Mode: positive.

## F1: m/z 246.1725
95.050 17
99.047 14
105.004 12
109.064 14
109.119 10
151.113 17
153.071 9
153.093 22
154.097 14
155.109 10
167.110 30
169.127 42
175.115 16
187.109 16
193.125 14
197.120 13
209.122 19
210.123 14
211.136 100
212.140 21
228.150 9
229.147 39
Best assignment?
Tentative composition C12H24NO4+. Retention 2.2 min.
Peak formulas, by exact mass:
95.050 = C6H7O+
99.047 = C5H7O2+
109.064 = C7H9O+
151.113 = C10H15O+ (C2H9NO3 lost)
153.093 = C9H13O2+ (C3H11NO2 lost)
155.109 = C9H15O2+ (C3H9NO2 lost)
167.110 = C10H15O2+ (C2H9NO2 lost)
175.115 = C12H15O+ (H9NO3 lost)
193.125 = C12H17O2+ (2 H2O + NH3 lost)
197.120 = C11H17O3+ (CH7NO lost)
211.136 = C12H19O3+ (H2O + NH3 lost)
229.147 = C12H21O4+ (NH3 lost)

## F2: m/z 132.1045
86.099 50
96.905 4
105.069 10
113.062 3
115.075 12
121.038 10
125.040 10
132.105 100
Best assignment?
Precursor loses CH2O2 to 86.099. Small ions: 86.099 C5H12N+. Possible markers: 86.099 (leucine or isoleucine immonium). Retention 2.3 min.

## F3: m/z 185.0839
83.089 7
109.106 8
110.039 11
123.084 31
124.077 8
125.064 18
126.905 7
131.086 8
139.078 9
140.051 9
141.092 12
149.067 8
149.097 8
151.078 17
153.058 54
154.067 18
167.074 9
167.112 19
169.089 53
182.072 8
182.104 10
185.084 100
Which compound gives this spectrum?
Composition C9H13O4+; not identified further. A better scan would help confirm this. Some main peaks are unassigned, so the spectrum may be mixed. Retention 2.1 min.

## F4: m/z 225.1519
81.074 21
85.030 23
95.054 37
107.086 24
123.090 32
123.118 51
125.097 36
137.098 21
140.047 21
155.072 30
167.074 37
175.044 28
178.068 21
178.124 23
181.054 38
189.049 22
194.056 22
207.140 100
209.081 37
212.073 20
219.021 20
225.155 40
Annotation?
Tentative composition C13H21O3+. Some main peaks are unassigned, so the spectrum may be mixed. Retention 2.2 min.

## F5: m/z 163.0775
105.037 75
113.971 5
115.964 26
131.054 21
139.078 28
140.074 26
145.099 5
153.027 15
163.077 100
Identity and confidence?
Tentative composition C10H11O2+. A better scan would help confirm this. Some main peaks are unassigned, so the spectrum may be mixed. Retention 2.3 min.

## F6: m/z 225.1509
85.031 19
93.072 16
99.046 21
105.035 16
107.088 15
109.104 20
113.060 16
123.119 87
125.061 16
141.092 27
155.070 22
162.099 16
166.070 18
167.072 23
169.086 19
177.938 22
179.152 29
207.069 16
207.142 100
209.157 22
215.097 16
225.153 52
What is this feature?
Tentative composition C13H21O3+. Retention 2.3 min.

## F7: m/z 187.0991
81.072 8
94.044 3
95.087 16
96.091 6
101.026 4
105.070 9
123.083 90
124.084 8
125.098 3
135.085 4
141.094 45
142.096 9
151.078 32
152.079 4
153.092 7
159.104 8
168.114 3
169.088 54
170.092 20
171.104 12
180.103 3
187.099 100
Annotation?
C9H15O4+; most likely C9H14O4 as [M+H]+. No structure assigned. Retention 2.3 min.

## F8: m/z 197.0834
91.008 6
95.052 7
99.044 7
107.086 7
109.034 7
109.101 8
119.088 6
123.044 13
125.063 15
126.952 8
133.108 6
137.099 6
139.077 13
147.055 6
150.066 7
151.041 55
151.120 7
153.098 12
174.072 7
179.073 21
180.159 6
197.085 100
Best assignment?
Ranked ion formulas (unconfirmed): C10H13O4+, score 0.78. Top candidate: [M+H]+ of C10H12O4. Assuming C10H13O4+: peaks explained: 179.073 C10H11O3+, 151.041 C8H7O3+, 139.077 C8H11O2+, 123.044 C7H7O2+, 109.101 C8H13+, 107.086 C8H11+, 99.044 C5H7O2+. Precursor loses H2O to 179.073, C2H6O to 151.041. Retention 2.1 min.

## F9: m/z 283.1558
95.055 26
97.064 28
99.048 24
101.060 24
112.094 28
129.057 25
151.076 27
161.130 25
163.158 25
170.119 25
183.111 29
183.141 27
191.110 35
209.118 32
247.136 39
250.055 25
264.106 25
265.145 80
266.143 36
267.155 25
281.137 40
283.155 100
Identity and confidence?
Tentative composition C15H23O5+. Retention 2.3 min.

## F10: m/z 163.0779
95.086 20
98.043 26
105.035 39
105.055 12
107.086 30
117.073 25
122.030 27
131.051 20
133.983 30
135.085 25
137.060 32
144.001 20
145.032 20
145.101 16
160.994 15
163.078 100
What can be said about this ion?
Tentative composition C10H11O2+. A better scan would help confirm this. Retention 2.2 min.

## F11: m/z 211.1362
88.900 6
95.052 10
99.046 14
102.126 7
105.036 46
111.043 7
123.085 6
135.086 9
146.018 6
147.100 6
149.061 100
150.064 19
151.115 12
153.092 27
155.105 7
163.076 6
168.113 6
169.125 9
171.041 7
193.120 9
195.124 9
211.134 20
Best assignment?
C12H19O3+; most likely C12H18O3 as [M+H]+. No structure assigned. A better scan would help confirm this. Retention 2.1 min.
Peak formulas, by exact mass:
99.046 = C5H7O2+
105.036 = C7H5O+
149.061 = C9H9O2+ (C3H10O lost)
153.092 = C9H13O2+ (C3H6O lost)
163.076 = C10H11O2+ (C2H8O lost)
169.125 = C10H17O2+ (C2H2O lost)
211.134 = C12H19O3+ precursor
Chance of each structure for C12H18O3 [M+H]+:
CC(=O)C=CC1C2(C)CC(O)CC1(C)O2 (10%)
not listed (90%)

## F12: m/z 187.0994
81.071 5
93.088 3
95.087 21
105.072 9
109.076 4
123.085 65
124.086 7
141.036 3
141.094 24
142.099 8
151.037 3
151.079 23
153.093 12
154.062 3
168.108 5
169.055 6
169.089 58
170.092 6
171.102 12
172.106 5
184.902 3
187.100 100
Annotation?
Composition C9H15O4+; not identified further. A better scan would help confirm this. Retention 2.3 min.

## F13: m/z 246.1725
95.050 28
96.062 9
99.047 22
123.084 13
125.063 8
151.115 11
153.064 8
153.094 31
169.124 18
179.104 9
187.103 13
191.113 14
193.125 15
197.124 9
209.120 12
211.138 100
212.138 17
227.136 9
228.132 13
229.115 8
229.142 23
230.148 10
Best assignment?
Composition C12H24NO4+; not identified further. A better scan would help confirm this. Retention 2.2 min.

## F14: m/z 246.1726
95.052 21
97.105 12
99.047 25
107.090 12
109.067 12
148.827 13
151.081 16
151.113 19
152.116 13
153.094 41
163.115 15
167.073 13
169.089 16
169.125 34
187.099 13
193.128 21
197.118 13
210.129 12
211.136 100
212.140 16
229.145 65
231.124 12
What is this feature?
Tentative composition C12H24NO4+. Retention 2.2 min.

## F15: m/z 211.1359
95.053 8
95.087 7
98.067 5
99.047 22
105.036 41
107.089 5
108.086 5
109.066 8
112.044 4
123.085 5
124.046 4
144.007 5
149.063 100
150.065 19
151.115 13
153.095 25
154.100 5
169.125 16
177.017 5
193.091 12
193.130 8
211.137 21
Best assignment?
C12H19O3+; most likely C12H18O3 as [M+H]+. No structure assigned. A better scan would help confirm this. Retention 2.3 min.
Peak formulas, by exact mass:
95.087 = C7H11+
105.036 = C7H5O+
109.066 = C7H9O+
149.063 = C9H9O2+ (C3H10O lost)
169.125 = C10H17O2+ (C2H2O lost)
211.137 = C12H19O3+ precursor
Chance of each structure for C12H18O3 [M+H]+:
CC(=O)C=CC1C2(C)CC(O)CC1(C)O2 (10%)
not listed (90%)

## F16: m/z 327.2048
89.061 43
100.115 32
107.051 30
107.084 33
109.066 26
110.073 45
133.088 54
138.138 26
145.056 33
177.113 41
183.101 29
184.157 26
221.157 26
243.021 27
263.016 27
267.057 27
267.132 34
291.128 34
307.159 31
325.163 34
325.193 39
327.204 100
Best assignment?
Tentative composition C14H31O8+. A better scan would help confirm this. Some main peaks are unassigned, so the spectrum may be mixed. Retention 2.3 min.

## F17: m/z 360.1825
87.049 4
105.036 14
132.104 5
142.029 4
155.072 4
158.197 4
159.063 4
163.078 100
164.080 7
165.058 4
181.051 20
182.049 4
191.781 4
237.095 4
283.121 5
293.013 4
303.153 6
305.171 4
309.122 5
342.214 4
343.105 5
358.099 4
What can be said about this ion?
Tentative composition C20H26NO5+. Retention 2.2 min.
Peak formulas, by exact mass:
132.104 = C6H14NO2+
163.078 = C10H11O2+
165.058 = C9H9O3+
181.051 = C9H9O4+

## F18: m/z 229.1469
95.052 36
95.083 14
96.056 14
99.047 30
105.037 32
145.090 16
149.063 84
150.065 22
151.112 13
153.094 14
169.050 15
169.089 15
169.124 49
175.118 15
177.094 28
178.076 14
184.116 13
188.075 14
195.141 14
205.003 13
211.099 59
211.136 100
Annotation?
Composition C12H21O4+; not identified further. A better scan would help confirm this. Retention 2.1 min.

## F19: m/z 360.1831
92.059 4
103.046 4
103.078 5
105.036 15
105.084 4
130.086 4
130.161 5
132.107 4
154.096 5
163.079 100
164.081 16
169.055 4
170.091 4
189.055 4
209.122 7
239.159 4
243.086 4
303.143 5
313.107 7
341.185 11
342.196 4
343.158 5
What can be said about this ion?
Tentative composition C20H26NO5+. Some main peaks are unassigned, so the spectrum may be mixed. Retention 2.3 min.

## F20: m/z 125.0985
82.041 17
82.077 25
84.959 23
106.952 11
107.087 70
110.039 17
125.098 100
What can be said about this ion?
Precursor loses H2O to 107.087. Small ions: 107.087 C8H11+. Retention 2.3 min.

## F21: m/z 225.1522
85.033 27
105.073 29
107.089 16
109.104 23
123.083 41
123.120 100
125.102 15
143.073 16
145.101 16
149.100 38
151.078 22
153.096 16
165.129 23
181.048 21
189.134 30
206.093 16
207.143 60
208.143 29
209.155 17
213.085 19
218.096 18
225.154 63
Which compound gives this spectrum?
Precursor loses H2O to 207.143. Small ions: 123.120 C9H15+, 123.083 C8H11O+, 109.104 C8H13+. Retention 2.3 min.

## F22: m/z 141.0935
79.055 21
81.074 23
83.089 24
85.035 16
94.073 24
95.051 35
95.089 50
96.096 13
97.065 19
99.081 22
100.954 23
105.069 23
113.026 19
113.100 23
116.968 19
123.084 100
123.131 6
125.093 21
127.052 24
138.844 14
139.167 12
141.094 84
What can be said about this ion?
Precursor loses H2O to 123.084, CH2O2 to 95.089, C2H6O to 95.051. Retention 2.3 min.

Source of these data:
Source: Homo sapiens
Acquired on: maXis
Preparation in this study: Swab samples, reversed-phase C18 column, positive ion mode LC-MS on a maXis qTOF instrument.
This injection: method: C18 column, positive mode, maXis; material: skin swab, navel
Title: Surferbiome Morocco
